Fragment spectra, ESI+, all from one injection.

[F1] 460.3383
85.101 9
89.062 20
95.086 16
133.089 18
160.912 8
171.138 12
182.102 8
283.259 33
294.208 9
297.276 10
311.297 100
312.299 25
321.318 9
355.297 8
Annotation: Low-mass fragments fit 95.086 C7H11+, 85.101 C6H13+. RT = 478 s

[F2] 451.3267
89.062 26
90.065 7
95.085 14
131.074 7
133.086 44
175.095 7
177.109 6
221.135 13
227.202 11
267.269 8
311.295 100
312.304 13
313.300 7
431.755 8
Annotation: Ion formula probably C23H47O8+. Estimated probability 0.63. RT = 479 s.
Peak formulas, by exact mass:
  m/z 311.295 C20H39O2+
  m/z 267.269 C18H35O+
  m/z 175.095 C8H15O4+
  m/z 95.085 C7H11+

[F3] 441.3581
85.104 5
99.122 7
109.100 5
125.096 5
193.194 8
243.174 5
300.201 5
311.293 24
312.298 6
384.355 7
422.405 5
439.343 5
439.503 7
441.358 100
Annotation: Ion formula probably C26H49O5+. A better scan would help confirm this. RT = 479 s

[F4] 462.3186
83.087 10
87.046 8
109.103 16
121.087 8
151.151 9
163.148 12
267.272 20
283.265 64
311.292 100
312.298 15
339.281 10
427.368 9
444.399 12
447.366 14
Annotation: Ion formula probably C27H44NO5+. A better scan would help confirm this. RT = 479 s

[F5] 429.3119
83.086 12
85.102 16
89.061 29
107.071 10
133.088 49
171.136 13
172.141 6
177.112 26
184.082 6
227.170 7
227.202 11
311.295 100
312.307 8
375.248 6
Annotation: Low-mass fragments fit 107.071 C4H11O3+, 89.061 C4H9O2+, 85.102 C6H13+, 83.086 C6H11+. Often a marker: 89.061 (polyethylene glycol unit); isomers are possible. RT = 479 s

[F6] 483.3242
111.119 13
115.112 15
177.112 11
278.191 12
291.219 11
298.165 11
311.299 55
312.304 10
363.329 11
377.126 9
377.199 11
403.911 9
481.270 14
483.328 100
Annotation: Low-mass fragments fit 115.112 C7H15O+. RT = 480 s

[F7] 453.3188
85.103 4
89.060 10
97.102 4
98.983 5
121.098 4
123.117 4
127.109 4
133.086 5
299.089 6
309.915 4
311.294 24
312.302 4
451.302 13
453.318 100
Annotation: Tentatively Sorbitan stearate, CCCCCCCCCCCCCCCCCC(=O)OCC(O)C1OCC(O)C1O or a related isomer (C24H46O6, [M+Na]+). Estimated probability 0.63. RT = 480 s.
Peak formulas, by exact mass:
  m/z 453.318 C24H46NaO6+ (precursor)
  m/z 311.294 C20H39O2+
  m/z 123.117 C9H15+
Chance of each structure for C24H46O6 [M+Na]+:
  Sorbitan stearate, CCCCCCCCCCCCCCCCCC(=O)OCC(O)C1OCC(O)C1O, p=0.43
  not listed, p=0.57

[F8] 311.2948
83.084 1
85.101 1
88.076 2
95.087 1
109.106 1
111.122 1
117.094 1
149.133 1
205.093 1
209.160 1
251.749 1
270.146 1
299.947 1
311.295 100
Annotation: C20H39O2+; most likely C20H38O2 as [M+H]+. No structure assigned. RT = 481 s

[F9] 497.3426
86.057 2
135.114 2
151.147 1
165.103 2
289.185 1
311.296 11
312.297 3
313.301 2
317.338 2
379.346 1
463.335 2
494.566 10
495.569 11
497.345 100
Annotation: Ion formula probably C26H50NaO7+. Another ion of the same compound would help confirm this. RT = 484 s

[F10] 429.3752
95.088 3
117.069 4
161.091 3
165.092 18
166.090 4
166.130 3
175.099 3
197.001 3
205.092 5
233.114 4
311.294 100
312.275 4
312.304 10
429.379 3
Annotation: Ion formula probably C29H49O2+. A better scan would help confirm this. Estimated probability 0.80. RT = 485 s.
Peak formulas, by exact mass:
  m/z 311.294 C20H39O2+

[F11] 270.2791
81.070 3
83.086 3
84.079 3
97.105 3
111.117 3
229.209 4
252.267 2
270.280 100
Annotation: C17H36NO+; most likely C17H35NO as [M+H]+. No structure assigned. Estimated probability 0.88. RT = 487 s.
Peak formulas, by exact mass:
  m/z 270.280 C17H36NO+ (precursor)
  m/z 252.267 C17H34N+
  m/z 111.117 C8H15+
  m/z 83.086 C6H11+
  m/z 81.070 C6H9+
Chance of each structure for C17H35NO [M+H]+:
  1-deoxymethyl-3-dehydrosphinganine, CCCCCCCCCCCCCCCC(=O)CN, p=0.42
  not listed, p=0.58

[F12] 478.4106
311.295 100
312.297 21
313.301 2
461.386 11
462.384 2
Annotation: The ion is C26H56NO6+. Much of the strong signal is not assigned to this ion. RT = 490 s

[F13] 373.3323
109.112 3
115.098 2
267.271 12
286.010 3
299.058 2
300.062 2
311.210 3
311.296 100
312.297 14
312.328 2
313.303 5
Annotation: C22H45O4+; most likely C22H44O4 as [M+H]+. No structure assigned. A better scan would help confirm this. Estimated probability 0.86. RT = 493 s.
Peak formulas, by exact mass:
  m/z 311.296 C20H39O2+
Chance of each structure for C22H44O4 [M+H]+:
  2-(2-hydroxyethoxy)ethyl octadecanoate, CCCCCCCCCCCCCCCCCC(=O)OCCOCCO, p=0.37
  2-(2-hydroxyethoxy)ethyl 16-methylheptadecanoate, CC(C)CCCCCCCCCCCCCCC(=O)OCCOCCO, p=0.11
  2-(2-hydroxyethoxy)ethyl 2-octyldecanoate, CCCCCCCCC(CCCCCCCC)C(=O)OCCOCCO, p=0.06
  not listed, p=0.46

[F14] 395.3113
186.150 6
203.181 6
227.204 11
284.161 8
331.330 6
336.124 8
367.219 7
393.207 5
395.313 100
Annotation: Ion formula probably C22H44NaO4+. Another ion of the same compound would help confirm this. RT = 494 s

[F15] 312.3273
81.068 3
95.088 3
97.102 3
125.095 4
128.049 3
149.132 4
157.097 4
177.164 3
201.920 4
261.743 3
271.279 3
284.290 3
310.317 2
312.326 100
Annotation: The ion is C20H42NO+. A better scan would help confirm this. RT = 495 s

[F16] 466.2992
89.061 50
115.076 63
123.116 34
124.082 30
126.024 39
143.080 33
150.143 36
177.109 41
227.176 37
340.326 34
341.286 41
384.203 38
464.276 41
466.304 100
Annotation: Ion formula probably C26H44NO4S+. A better scan would help confirm this. RT = 498 s

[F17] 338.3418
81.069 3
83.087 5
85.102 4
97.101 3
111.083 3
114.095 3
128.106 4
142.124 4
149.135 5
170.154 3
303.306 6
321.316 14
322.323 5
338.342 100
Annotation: C22H44NO+; most likely C22H43NO as [M+H]+. No structure assigned. A better scan would help confirm this. Estimated probability 0.85. RT = 501 s.
Peak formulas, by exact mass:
  m/z 338.342 C22H44NO+ (precursor)
  m/z 321.316 C22H41O+
  m/z 303.306 C22H39+
  m/z 170.154 C10H20NO+
  m/z 128.106 C7H14NO+
  m/z 97.101 C7H13+
  m/z 81.069 C6H9+

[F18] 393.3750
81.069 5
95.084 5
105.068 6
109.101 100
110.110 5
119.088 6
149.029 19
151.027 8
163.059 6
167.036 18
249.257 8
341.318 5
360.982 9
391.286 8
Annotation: Ion formula probably C26H49O2+. A better scan would help confirm this. Estimated probability 0.83. RT = 503 s.
Peak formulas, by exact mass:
  m/z 341.318 C25H41+
  m/z 249.257 C18H33+
  m/z 109.101 C8H13+
  m/z 81.069 C6H9+

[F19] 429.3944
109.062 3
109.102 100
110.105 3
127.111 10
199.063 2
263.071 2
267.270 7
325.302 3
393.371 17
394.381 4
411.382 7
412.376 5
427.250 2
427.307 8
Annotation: The ion is C26H53O4+. A better scan would help confirm this. Estimated probability 0.91. RT = 503 s.
Peak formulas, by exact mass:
  m/z 411.382 C26H51O3+
  m/z 393.371 C26H49O2+
  m/z 127.111 C8H15O+
  m/z 109.102 C8H13+

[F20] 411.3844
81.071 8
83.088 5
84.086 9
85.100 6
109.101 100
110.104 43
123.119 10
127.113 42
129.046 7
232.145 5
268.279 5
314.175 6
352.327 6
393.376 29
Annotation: The ion is C26H51O3+. A better scan would help confirm this. RT = 503 s

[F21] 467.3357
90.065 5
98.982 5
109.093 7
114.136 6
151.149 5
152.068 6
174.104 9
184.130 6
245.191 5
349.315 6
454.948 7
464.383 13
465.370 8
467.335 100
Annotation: Ion formula probably C27H47O6+. A better scan would help confirm this. RT = 510 s

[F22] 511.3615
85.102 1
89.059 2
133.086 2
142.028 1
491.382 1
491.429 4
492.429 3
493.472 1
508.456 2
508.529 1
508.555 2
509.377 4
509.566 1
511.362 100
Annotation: Ion formula probably C27H52NaO7+. Another ion of the same compound would help confirm this. RT = 511 s

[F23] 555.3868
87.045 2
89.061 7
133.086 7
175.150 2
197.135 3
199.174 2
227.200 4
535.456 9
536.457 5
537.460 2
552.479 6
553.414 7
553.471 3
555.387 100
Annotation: The ion is C29H56NaO8+. Another ion of the same compound would help confirm this. RT = 511 s

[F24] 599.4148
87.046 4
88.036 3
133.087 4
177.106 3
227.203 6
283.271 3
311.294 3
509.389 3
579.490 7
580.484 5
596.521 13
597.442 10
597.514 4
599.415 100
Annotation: Ion formula probably C33H59O9+. A better scan would help confirm this. RT = 511 s

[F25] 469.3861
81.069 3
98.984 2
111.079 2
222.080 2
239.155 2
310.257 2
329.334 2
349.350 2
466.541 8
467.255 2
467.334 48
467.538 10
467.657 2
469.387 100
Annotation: Ion formula probably C26H54NaO5+. Another ion of the same compound would help confirm this. RT = 512 s

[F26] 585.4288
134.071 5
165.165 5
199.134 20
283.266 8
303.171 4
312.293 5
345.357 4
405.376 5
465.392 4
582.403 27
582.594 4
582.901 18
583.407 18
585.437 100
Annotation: No confident match or formula. RT = 512 s

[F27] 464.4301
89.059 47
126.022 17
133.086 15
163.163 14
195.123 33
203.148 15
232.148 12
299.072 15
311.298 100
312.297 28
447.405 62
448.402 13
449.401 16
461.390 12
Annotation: Ion formula probably C26H58NO5+. RT = 513 s

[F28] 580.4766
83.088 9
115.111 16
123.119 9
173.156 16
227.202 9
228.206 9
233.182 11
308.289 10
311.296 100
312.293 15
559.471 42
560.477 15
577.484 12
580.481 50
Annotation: Ion formula probably C31H66NO8+. RT = 514 s

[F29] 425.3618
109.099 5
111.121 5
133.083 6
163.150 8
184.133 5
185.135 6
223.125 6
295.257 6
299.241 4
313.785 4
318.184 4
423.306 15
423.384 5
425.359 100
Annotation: Ion formula probably C26H49O4+. A better scan would help confirm this. RT = 515 s

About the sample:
Organism: Homo sapiens
Instrument: maXis
Study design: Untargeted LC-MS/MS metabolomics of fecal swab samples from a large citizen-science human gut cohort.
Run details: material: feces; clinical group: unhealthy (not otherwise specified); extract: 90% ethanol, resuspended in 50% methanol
Title: AmericanGut3K dataset
